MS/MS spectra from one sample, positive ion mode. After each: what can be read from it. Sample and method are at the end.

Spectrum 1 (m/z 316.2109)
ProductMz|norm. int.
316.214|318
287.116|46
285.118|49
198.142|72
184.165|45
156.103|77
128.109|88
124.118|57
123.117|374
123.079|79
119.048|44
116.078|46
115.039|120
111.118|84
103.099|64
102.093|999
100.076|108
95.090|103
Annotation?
Tentative composition C16H30NO5+. This spectrum alone may not be enough to confirm it. It comes off at 152 s.
Annotated peaks: 316.214 = C16H30NO5+ (precursor); 156.103 = C8H14NO2+ (loss of C8H16O3); 123.117 = C9H15+ (loss of C7H15NO5); 123.079 = C8H11O+ (loss of C8H19NO4); 119.048 = C8H7O+ (loss of C8H23NO4); 115.039 = C5H7O3+; 111.118 = C8H15+; 102.093 = C5H12NO+; 100.076 = C5H10NO+

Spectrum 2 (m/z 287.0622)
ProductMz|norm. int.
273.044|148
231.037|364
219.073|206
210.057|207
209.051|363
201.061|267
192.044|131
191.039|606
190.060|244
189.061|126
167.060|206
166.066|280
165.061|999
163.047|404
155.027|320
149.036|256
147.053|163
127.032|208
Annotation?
Precursor loses C3H2O3 to 201.061. It comes off at 41 s.

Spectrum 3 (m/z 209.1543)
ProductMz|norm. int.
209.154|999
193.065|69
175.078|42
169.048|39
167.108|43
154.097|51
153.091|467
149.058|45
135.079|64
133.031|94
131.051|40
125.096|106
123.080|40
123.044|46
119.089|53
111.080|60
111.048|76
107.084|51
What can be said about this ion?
Tentative composition C13H21O2+. It comes off at 290 s.
Annotated peaks: 209.154 = C13H21O2+ (precursor); 153.091 = C9H13O2+ (loss of C4H8); 125.096 = C8H13O+ (loss of C5H8O); 123.080 = C8H11O+ (loss of C5H10O); 123.044 = C7H7O2+ (loss of C6H14); 111.080 = C7H11O+ (loss of C6H10O); 107.084 = C8H11+ (loss of C5H10O2)

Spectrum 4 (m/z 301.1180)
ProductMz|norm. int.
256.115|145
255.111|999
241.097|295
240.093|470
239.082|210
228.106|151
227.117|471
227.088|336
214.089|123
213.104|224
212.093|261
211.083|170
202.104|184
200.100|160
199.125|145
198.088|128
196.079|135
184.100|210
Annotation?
Ion C16H17N2O4+, likely [M+H]+ of C16H16N2O4; structure open. It comes off at 219 s.
Annotated peaks: 255.111 = C15H15N2O2+ (loss of CH2O2); 241.097 = C14H13N2O2+ (loss of C2H4O2); 239.082 = C14H11N2O2+ (loss of C2H6O2); 227.117 = C14H15N2O+ (loss of C2H2O3); 212.093 = C10H14NO4+ (loss of C6H3N)

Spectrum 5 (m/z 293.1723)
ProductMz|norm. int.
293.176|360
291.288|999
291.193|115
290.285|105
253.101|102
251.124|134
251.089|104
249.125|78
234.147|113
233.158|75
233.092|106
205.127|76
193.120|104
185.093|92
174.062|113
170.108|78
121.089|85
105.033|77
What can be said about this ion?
Precursor loses C3H6 to 251.124. It comes off at 343 s.

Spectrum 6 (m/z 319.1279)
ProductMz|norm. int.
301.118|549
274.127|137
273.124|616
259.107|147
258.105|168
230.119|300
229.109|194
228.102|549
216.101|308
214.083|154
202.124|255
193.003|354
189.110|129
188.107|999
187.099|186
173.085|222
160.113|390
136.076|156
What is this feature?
Reads as calcium adduct ion (CaC13H27O4S+). It comes off at 173 s.

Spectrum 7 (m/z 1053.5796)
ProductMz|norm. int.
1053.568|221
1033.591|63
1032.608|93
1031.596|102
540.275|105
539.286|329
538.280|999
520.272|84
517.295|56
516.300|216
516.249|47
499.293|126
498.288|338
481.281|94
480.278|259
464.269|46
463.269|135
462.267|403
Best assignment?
The ion is C52H90N2NaO14S2+. It comes off at 254 s.

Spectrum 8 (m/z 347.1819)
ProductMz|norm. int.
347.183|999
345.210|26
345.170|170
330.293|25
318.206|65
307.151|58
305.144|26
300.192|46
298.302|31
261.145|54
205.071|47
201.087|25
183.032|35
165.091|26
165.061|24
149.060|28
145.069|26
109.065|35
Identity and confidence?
Tentative composition C18H28NaO5+. Another ion of the same compound would help confirm this. It comes off at 343 s.

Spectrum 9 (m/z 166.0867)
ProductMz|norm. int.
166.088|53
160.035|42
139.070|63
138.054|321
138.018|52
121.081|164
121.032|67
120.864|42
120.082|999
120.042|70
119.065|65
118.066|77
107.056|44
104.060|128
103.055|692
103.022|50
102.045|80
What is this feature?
The ion is C9H12NO2+. This scan alone may not settle the call. It comes off at 28 s.

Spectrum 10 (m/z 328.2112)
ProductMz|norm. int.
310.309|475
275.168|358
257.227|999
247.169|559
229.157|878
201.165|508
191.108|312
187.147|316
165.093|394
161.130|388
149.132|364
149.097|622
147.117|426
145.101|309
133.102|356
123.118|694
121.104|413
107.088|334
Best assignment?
The ion is C17H30NO5+. Another ion of the same compound would help confirm this. It comes off at 300 s.

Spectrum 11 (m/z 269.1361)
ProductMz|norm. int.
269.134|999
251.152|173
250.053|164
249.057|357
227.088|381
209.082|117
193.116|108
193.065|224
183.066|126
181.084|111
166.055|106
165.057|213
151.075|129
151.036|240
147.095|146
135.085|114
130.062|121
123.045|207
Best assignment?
Precursor loses C3H6 to 227.088. It comes off at 262 s.

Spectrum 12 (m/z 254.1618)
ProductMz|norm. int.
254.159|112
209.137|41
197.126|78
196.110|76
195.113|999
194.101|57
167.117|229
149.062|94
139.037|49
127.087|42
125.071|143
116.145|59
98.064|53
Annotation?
Tentatively Verpacamide A, NC(N)=NCCCC1NC(=O)C2CCCN2C1=O or a related isomer (C11H19N5O2, [M+H]+). This scan alone may not settle the call. It comes off at 28 s.
Annotated peaks: 254.159 = C11H20N5O2+ (precursor); 195.113 = C10H15N2O2+ (loss of CH5N3); 167.117 = C9H15N2O+ (loss of C2H5N3O); 127.087 = C6H11N2O+ (loss of C5H9N3O); 125.071 = C6H9N2O+ (loss of C5H11N3O)
Structure candidates for C11H19N5O2 [M+H]+, most likely first: Verpacamide A, NC(N)=NCCCC1NC(=O)C2CCCN2C1=O, p=57%; not listed, p=43%

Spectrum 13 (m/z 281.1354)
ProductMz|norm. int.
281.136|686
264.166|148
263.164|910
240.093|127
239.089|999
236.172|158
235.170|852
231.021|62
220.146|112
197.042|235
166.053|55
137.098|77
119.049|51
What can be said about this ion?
Tentative composition C15H21O5+. This spectrum alone may not be enough to confirm it. Much of the strong signal is not assigned to this ion. It comes off at 293 s.

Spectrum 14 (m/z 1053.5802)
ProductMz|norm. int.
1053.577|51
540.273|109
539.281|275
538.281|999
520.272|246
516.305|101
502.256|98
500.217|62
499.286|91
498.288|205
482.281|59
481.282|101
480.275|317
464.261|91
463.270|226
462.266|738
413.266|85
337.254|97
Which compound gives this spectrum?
The ion is C52H90N2NaO14S2+. It comes off at 252 s.

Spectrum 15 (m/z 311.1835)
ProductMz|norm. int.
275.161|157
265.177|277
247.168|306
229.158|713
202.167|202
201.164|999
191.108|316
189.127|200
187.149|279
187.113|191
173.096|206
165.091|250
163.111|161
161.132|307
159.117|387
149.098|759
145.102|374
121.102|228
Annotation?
Ion C17H27O5+, likely [M+H]+ of C17H26O5; structure open. It comes off at 300 s.
Annotated peaks: 275.161 = C17H23O3+ (loss of 2 H2O); 247.168 = C16H23O2+ (loss of CH2O2 + H2O); 229.158 = C16H21O+ (loss of CH6O4); 201.164 = C15H21+ (loss of C2H6O5); 191.108 = C12H15O2+ (loss of C5H12O3); 189.127 = C13H17O+ (loss of C4H10O4); 187.149 = C14H19+ (loss of C3H8O5); 165.091 = C10H13O2+ (loss of C7H14O3); 163.111 = C11H15O+ (loss of C6H12O4); 161.132 = C12H17+ (loss of C5H10O5); 159.117 = C12H15+ (loss of C5H12O5); 145.102 = C11H13+ (loss of C6H14O5); 121.102 = C9H13+ (loss of C8H14O5)

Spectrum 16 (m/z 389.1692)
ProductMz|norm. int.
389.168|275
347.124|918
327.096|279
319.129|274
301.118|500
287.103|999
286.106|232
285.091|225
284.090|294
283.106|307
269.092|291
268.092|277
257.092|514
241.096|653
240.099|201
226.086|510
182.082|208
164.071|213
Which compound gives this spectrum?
Tentative composition C20H25N2O6+. It comes off at 220 s.
Annotated peaks: 389.168 = C20H25N2O6+ (precursor); 347.124 = C17H19N2O6+ (loss of C3H6); 327.096 = C17H15N2O5+ (loss of C3H10O); 319.129 = C16H19N2O5+ (loss of C4H6O); 301.118 = C16H17N2O4+ (loss of C4H8O2); 287.103 = C15H15N2O4+ (loss of C5H10O2); 286.106 = C16H16NO4+ (loss of C4H9NO2); 284.090 = C16H14NO4+ (loss of C4H11NO2); 283.106 = C16H15N2O3+ (loss of C4H10O3); 269.092 = C15H13N2O3+ (loss of C5H12O3); 257.092 = C14H13N2O3+ (loss of C6H12O3); 241.096 = C14H13N2O2+ (loss of C6H12O4); 226.086 = C14H12NO2+ (loss of C6H13NO4); 182.082 = C9H12NO3+; 164.071 = C9H10NO2+

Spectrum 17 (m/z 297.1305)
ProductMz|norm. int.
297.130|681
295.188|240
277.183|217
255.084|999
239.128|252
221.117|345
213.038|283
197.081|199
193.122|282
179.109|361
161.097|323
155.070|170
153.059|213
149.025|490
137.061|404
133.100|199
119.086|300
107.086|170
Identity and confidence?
Tentative composition C19H21OS+. This scan alone may not settle the call. Much of the strong signal is not assigned to this ion. It comes off at 303 s.

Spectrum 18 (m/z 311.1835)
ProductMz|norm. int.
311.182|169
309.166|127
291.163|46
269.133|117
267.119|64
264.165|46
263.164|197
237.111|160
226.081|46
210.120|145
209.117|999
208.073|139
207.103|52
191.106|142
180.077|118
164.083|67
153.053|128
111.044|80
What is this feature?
Ion C17H27O5+, likely [M+H]+ of C17H26O5; structure open. It comes off at 313 s.
Annotated peaks: 311.182 = C17H27O5+ (precursor); 263.164 = C16H23O3+ (loss of CH4O2); 237.111 = C13H17O4+ (loss of C4H10O); 209.117 = C12H17O3+ (loss of C5H10O2); 207.103 = C12H15O3+ (loss of C5H12O2); 191.106 = C12H15O2+ (loss of C5H12O3); 153.053 = C8H9O3+ (loss of C9H18O2); 111.044 = C6H7O2+

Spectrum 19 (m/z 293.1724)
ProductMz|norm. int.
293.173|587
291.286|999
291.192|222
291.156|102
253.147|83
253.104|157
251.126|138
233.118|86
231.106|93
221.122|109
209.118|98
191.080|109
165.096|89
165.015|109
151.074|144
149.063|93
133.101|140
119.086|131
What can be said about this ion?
Tentative composition C17H25O4+. This scan alone may not settle the call. Much of the strong signal is not assigned to this ion. It comes off at 341 s.

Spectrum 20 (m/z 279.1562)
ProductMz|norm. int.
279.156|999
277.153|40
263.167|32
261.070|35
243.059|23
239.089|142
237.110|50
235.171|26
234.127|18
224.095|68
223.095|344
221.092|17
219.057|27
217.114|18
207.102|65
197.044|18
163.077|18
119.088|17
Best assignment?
Precursor loses C3H6 to 237.110, C4H8 to 223.095. It comes off at 305 s.

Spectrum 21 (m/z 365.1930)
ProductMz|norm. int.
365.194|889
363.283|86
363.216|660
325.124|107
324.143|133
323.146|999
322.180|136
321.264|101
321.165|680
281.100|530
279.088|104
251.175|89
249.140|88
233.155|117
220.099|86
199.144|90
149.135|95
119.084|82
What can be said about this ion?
Tentative composition C18H30NaO6+. It comes off at 326 s.
Annotated peaks: 365.194 = C18H30NaO6+ (precursor); 323.146 = C15H24NaO6+ (loss of C3H6); 321.165 = C16H26NaO5+ (loss of C2H4O); 281.100 = C12H18NaO6+ (loss of C6H12); 233.155 = C15H21O2+ (loss of C3H9NaO4)

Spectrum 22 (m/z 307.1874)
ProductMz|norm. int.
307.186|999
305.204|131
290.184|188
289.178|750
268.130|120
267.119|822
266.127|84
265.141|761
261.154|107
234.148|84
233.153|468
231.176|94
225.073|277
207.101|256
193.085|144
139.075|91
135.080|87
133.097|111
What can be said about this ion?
Precursor loses H2O to 289.178, C3H6 to 265.141. It comes off at 329 s.

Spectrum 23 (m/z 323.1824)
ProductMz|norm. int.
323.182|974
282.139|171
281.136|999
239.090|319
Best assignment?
Precursor loses C3H6 to 281.136. It comes off at 339 s.

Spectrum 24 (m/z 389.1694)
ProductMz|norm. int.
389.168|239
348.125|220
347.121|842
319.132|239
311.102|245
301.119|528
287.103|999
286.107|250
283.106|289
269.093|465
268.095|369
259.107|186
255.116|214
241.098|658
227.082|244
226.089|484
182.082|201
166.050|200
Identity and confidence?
Tentative composition C20H25N2O6+. It comes off at 230 s.
Annotated peaks: 389.168 = C20H25N2O6+ (precursor); 347.121 = C17H19N2O6+ (loss of C3H6); 311.102 = C17H15N2O4+ (loss of C3H10O2); 301.119 = C16H17N2O4+ (loss of C4H8O2); 287.103 = C15H15N2O4+ (loss of C5H10O2); 286.107 = C16H16NO4+ (loss of C4H9NO2); 283.106 = C16H15N2O3+ (loss of C4H10O3); 269.093 = C15H13N2O3+ (loss of C5H12O3); 268.095 = C16H14NO3+ (loss of C4H11NO3); 259.107 = C14H15N2O3+ (loss of C6H10O3); 241.098 = C14H13N2O2+ (loss of C6H12O4); 227.082 = C13H11N2O2+ (loss of C7H14O4); 182.082 = C9H12NO3+; 166.050 = C8H8NO3+

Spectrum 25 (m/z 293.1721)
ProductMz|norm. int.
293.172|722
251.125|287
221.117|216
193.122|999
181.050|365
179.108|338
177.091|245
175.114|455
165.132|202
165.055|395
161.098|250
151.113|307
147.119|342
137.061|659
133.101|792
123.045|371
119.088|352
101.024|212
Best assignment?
Tentative composition C17H25O4+. This scan alone may not settle the call. It comes off at 325 s.
Annotated peaks: 293.172 = C17H25O4+ (precursor); 251.125 = C14H19O4+ (loss of C3H6); 221.117 = C13H17O3+ (loss of C4H8O); 193.122 = C12H17O2+ (loss of C5H8O2); 181.050 = C9H9O4+ (loss of C8H16); 177.091 = C11H13O2+ (loss of C6H12O2); 165.055 = C9H9O3+ (loss of C8H16O); 133.101 = C10H13+ (loss of C7H12O4); 123.045 = C7H7O2+ (loss of C10H18O2); 101.024 = C4H5O3+ (loss of C13H20O)

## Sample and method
Source given for the study: animalia
Mass spectrometer: maXis
Preparation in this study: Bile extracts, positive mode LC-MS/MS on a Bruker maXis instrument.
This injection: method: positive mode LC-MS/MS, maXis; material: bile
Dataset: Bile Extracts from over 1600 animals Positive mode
